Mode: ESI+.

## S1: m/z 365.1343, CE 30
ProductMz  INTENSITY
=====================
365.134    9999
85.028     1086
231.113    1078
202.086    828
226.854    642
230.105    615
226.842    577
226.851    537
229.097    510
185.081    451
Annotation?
C17H21N2O7+; most likely C17H20N2O7 as [M+H]+. No structure assigned. This scan alone may not settle the call. Confidence 0.71.
Peaks: 85.028 = C4H5O2+; 185.081 = C9H13O4+; 202.086 = C12H12NO2+; 229.097 = C13H13N2O2+; 230.105 = C13H14N2O2+•; 231.113 = C13H15N2O2+; 365.134 = C17H21N2O7+ (precursor)

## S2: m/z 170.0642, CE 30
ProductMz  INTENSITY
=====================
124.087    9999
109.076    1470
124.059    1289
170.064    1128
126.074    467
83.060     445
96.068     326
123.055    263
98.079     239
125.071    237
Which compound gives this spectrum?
Ion formula C7H9N2O3+; adduct and structure open. What was isolated is the M+1 isotope of that ion.

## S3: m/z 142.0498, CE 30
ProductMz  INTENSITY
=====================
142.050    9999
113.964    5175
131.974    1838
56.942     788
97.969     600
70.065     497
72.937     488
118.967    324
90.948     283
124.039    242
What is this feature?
Tentative composition C6H8NO3+.

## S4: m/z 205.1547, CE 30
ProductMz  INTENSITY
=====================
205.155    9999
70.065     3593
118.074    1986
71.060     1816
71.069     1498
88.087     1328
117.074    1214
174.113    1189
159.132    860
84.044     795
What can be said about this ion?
Tentative composition C9H21N2O3+. This scan alone may not settle the call. Confidence 0.79.
Peaks: 70.065 = C4H8N+; 71.060 = C3H7N2+; 84.044 = C4H6NO+; 174.113 = C8H16NO3+ (loss of CH5N); 205.155 = C9H21N2O3+ (precursor)
Ranked candidates: 3-Hydroxy-N6,N6,N6-trimethyl-lysine, C[N+](C)(C)CCCC(O)C(N)C(=O)O as [M]+, p=0.22; 3-Hydroxy-N6,N6,N6-trimethyl-lysine, C[N+](C)(C)CCCC(O)C(N)C(=O)[O-] as [M+H]+, p=0.04; other, p=0.74

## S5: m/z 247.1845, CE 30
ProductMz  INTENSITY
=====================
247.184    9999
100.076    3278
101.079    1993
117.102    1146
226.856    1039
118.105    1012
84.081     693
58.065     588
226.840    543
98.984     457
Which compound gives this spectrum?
Ion formula C11H24N3O3+; adduct and structure open. What was isolated is the M+1 isotope of that ion. Confidence 0.93.

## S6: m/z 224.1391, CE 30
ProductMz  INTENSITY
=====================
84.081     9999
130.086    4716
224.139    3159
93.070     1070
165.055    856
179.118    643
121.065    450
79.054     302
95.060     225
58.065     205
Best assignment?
Formula candidates: C11H18N3O2+ (score 0.87, explains 84%). Under C11H18N3O2+: fragment formulas: 179.118 C10H15N2O+, 130.086 C6H12NO2+, 121.065 C8H9O+, 93.070 C7H9+, 84.081 C5H10N+.

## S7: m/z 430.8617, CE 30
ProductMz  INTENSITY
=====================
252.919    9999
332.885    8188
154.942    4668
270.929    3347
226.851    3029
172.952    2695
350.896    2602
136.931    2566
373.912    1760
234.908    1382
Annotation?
Likely inorganic or metal-containing ion. Confidence 0.80.

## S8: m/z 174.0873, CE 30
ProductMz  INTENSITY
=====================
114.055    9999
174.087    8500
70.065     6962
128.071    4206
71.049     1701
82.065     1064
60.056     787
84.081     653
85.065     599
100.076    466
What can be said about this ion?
Tentatively 2-oxoarginine, N=C(N)NCCCC(=O)C(=O)O (C6H11N3O3, [M+H]+). Class: Carboxylic acids and derivatives. Confidence 0.68.
Peaks: 70.065 = C4H8N+; 71.049 = C4H7O+; 82.065 = C5H8N+ (loss of CH4N2O3); 84.081 = C5H10N+ (loss of CH2N2O3); 85.065 = C5H9O+ (loss of CH3N3O2); 100.076 = C5H10NO+ (loss of CH2N2O2); 114.055 = C5H8NO2+ (loss of CH4N2O); 174.087 = C6H12N3O3+ (precursor)
Ranked candidates for C6H11N3O3 [M+H]+: 2-oxoarginine, N=C(N)NCCCC(=O)C(=O)O, p=0.68; other, p=0.32

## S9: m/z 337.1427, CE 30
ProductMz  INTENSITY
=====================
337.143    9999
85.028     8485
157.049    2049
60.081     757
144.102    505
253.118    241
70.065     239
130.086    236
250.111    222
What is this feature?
C13H25N2O6S+; most likely C13H24N2O6S as [M+H]+. No structure assigned. Confidence 0.83.
Peaks: 60.081 = C3H10N+; 85.028 = C4H5O2+; 144.102 = C7H14NO2+; 157.049 = C7H9O4+; 337.143 = C13H25N2O6S+ (precursor)
Ranked candidates for C13H24N2O6S [M+H]+: C[N+](C)(C)CC(CC(=O)[O-])OC(=O)CCSCC(N)C(=O)O (in silico), p=0.14; other, p=0.86

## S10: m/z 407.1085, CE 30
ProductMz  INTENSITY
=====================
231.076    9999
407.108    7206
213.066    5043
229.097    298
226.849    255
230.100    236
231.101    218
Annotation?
Mass differences fit C6H8O6 to 231.076. Formula candidates: C18H19N2O9+ (score 0.83, explains 79%). Top candidate: [M+H]+ of C18H18N2O9. Under C18H19N2O9+: fragment formulas: 231.076 C12H11N2O3+, 213.066 C12H9N2O2+.

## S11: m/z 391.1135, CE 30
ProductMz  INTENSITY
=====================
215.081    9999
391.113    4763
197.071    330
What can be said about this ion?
C18H19N2O8+; most likely C18H18N2O8 as [M+H]+. No structure assigned. Confidence 0.84.
Peaks: 215.081 = C12H11N2O2+; 391.113 = C18H19N2O8+ (precursor)

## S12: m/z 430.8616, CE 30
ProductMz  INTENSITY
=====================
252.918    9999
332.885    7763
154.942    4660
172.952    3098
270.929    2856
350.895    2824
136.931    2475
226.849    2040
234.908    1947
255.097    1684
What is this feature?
Likely inorganic or metal-containing ion. Confidence 0.80.

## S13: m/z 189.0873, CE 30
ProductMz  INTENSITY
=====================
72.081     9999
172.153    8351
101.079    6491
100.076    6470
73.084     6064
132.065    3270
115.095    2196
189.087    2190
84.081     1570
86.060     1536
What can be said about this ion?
C7H13N2O4+; most likely C7H12N2O4 as [M+H]+. No structure assigned. Confidence 0.82.
Peaks: 72.081 = C4H10N+; 84.081 = C5H10N+; 86.060 = C4H8NO+; 100.076 = C5H10NO+ (loss of C2H3NO3); 132.065 = C5H10NO3+ (loss of C2H3NO); 189.087 = C7H13N2O4+ (precursor)
Ranked candidates for C7H12N2O4 [M+H]+: glycyl-hydroxyproline, NCC(=O)N1CC(O)CC1C(=O)O, p=0.49; other, p=0.51

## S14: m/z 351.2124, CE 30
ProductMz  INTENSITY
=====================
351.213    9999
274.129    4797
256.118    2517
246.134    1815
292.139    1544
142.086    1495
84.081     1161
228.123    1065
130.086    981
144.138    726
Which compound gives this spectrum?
Mass differences fit C3H9N to 292.139. By mass alone: 144.138 C8H18NO+, 142.086 C7H12NO2+, 130.086 C6H12NO2+, 84.081 C5H10N+. Often a marker: 84.081 (lysine or pipecolate immonium); isomers are possible. Formula candidates: C15H31N2O7+ (score 0.23, explains 76%).

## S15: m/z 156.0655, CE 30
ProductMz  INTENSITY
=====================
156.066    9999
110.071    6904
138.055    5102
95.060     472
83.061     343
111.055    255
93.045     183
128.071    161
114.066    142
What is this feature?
Ion formula C7H10NO3+; adduct and structure open. Another ion of the same compound would help confirm this.

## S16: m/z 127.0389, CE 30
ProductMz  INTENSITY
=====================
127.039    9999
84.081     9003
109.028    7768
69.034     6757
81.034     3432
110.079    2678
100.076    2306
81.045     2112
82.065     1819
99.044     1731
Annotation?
Mass differences fit H2O to 109.028, CO to 99.044, CH2O2 to 81.034. By mass alone: 109.028 C6H5O2+, 99.044 C5H7O2+, 81.045 C4H5N2+, 81.034 C5H5O+, 69.034 C4H5O+.

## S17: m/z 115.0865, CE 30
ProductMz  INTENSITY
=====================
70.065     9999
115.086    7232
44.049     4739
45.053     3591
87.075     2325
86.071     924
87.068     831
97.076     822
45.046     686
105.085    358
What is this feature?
C5H11N2O+; most likely C5H10N2O as [M+H]+. No structure assigned. Confidence 0.83.
Peaks: 44.049 = C2H6N+ (loss of C3H5NO); 70.065 = C4H8N+ (loss of CH3NO); 97.076 = C5H9N2+ (loss of H2O); 115.086 = C5H11N2O+ (precursor)

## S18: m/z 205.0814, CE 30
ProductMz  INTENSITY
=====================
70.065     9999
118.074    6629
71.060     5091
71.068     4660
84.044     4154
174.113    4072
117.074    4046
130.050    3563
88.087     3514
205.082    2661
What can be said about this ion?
C7H13N2O5+; most likely C7H12N2O5 as [M+H]+. No structure assigned. This scan alone may not settle the call. Confidence 0.84.
Peaks: 70.065 = C4H8N+; 71.060 = C3H7N2+; 84.044 = C4H6NO+; 130.050 = C5H8NO3+ (loss of C2H5NO2); 205.082 = C7H13N2O5+ (precursor)

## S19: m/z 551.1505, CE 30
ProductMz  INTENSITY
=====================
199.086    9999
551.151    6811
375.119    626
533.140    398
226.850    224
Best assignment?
C24H27N2O13+; most likely C24H26N2O13 as [M+H]+. No structure assigned. Confidence 0.76.
Peaks: 199.086 = C12H11N2O+; 375.119 = C18H19N2O7+; 551.151 = C24H27N2O13+ (precursor)

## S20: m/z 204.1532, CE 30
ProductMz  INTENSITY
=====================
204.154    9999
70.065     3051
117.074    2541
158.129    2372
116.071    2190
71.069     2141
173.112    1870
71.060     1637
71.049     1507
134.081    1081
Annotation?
Tentatively Symmetric dimethylarginine, CN=C(NC)NCCCC(N)C(=O)O or a related isomer (C8H18N4O2, [M+H]+). What was isolated is the M+1 isotope of that ion. Confidence 0.65.

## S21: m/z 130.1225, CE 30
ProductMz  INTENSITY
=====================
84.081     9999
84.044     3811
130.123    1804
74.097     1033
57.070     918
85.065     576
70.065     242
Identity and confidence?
C7H16NO+; most likely C7H15NO as [M+H]+. No structure assigned. Confidence 0.88.
Peaks: 57.070 = C4H9+ (loss of C3H7NO); 74.097 = C4H12N+ (loss of C3H4O); 84.081 = C5H10N+ (loss of C2H6O); 85.065 = C5H9O+ (loss of C2H7N); 130.123 = C7H16NO+ (precursor)

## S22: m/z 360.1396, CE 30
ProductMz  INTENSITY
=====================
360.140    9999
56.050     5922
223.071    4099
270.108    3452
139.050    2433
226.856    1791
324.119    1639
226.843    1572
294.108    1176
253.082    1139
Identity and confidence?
Tentatively Cn1cc(C2OC(CO)C(O)C2O)c(=O)n(CCC(N)C(=O)O)c1=O or a related isomer (C14H21N3O8, [M+H]+). Confidence 0.52.
Peaks: 56.050 = C3H6N+; 139.050 = C6H7N2O2+; 223.071 = C10H11N2O4+; 253.082 = C11H13N2O5+; 270.108 = C11H16N3O5+ (loss of C3H6O3); 294.108 = C13H16N3O5+ (loss of CH6O3); 324.119 = C14H18N3O6+ (loss of 2 H2O); 360.140 = C14H22N3O8+ (precursor)
Ranked candidates for C14H21N3O8 [M+H]+: Cn1cc(C2OC(CO)C(O)C2O)c(=O)n(CCC(N)C(=O)O)c1=O, p=0.34; CC1(c2c[nH]c(=O)n(CCC(N)C(=O)O)c2=O)OC(CO)C(O)C1O, p=0.08; CC1(C2OC(CO)C(O)C2O)C=NC(=O)N(CCC(N)C(=O)O)C1=O, p=0.07; other, p=0.51

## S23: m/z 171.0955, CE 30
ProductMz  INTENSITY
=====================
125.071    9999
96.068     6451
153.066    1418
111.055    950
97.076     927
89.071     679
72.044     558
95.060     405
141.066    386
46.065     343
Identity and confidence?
Tentatively 3-methylhistidine, Cn1cncc1CC(N)C(=O)O (C7H11N3O2, [M+H]+). Class: Carboxylic acids and derivatives. What was isolated is the M+1 isotope of that ion. Confidence 0.53.

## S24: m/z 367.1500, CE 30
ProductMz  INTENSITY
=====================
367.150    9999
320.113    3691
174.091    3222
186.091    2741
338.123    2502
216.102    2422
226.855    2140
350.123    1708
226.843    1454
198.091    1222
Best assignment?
Tentative composition C17H23N2O7+. Confidence 0.51.
Peaks: 174.091 = C11H12NO+; 186.091 = C12H12NO+; 198.091 = C13H12NO+; 216.102 = C13H14NO2+; 320.113 = C16H18NO6+ (loss of CH5NO); 338.123 = C16H20NO7+ (loss of CH3N); 350.123 = C17H20NO7+ (loss of NH3); 367.150 = C17H23N2O7+ (precursor)

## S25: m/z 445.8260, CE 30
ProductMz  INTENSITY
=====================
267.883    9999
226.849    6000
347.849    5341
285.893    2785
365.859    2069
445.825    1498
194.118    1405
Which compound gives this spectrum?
Likely inorganic or metal-containing ion. Confidence 0.80.

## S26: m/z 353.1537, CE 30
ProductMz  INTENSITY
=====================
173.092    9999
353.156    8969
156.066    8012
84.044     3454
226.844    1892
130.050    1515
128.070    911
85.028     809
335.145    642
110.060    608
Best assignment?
By mass alone: 173.092 C7H13N2O3+, 156.066 C7H10NO3+, 130.050 C5H8NO3+, 128.070 C6H10NO2+, 110.060 C6H8NO+, 85.028 C4H5O2+, 84.044 C4H6NO+. Often a marker: 84.044 (glutamate or glutamine fragment); isomers are possible. Formula candidates: C17H25N2O4S+ (score 0.46, explains 84%).

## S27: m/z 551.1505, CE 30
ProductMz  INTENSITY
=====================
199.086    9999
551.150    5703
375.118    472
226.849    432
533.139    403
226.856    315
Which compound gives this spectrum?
C24H27N2O13+; most likely C24H26N2O13 as [M+H]+. No structure assigned. Confidence 0.76.
Peaks: 199.086 = C12H11N2O+; 375.118 = C18H19N2O7+; 533.139 = C24H25N2O12+ (loss of H2O); 551.150 = C24H27N2O13+ (precursor)

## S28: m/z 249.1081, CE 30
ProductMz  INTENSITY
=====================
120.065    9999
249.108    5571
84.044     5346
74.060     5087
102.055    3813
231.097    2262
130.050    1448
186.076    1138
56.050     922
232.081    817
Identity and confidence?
[M+H]+ of C9H16N2O6, probably gamma-glutamylthreonine, CC(O)C(NC(=O)CCC(N)C(=O)O)C(=O)O. Confidence 0.77.
Peaks: 56.050 = C3H6N+; 74.060 = C3H8NO+; 84.044 = C4H6NO+; 102.055 = C4H8NO2+; 120.065 = C4H10NO3+; 130.050 = C5H8NO3+; 186.076 = C8H12NO4+ (loss of CH5NO2); 231.097 = C9H15N2O5+ (loss of H2O); 232.081 = C9H14NO6+ (loss of NH3); 249.108 = C9H17N2O6+ (precursor)
Ranked candidates for C9H16N2O6 [M+H]+: gamma-glutamylthreonine, CC(O)C(NC(=O)CCC(N)C(=O)O)C(=O)O, p=0.77; other, p=0.23

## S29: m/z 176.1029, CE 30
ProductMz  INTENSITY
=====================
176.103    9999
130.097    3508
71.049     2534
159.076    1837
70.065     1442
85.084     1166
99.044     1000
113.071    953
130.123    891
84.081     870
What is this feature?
Tentatively 5-Guanidino-2-hydroxypentanoic acid, N=C(N)NCCCC(O)C(=O)O (C6H13N3O3, [M+H]+). Confidence 0.55.
Peaks: 70.065 = C4H8N+; 71.049 = C4H7O+; 84.081 = C5H10N+ (loss of CH4N2O3); 99.044 = C5H7O2+ (loss of CH7N3O); 113.071 = C5H9N2O+ (loss of CH5NO2); 130.097 = C5H12N3O+ (loss of CH2O2); 159.076 = C6H11N2O3+ (loss of NH3); 176.103 = C6H14N3O3+ (precursor)
Ranked candidates for C6H13N3O3 [M+H]+: 5-Guanidino-2-hydroxypentanoic acid, N=C(N)NCCCC(O)C(=O)O, p=0.55; other, p=0.45

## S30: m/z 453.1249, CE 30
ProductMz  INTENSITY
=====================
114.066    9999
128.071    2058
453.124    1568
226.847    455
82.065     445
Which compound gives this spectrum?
Formula candidates: C18H21N4O10+ (score 0.82, explains 85%). Top candidate: [M+H]+ of C18H20N4O10. Under C18H21N4O10+: main product ions: 128.071 C6H10NO2+, 114.066 C4H8N3O+, 82.065 C5H8N+.
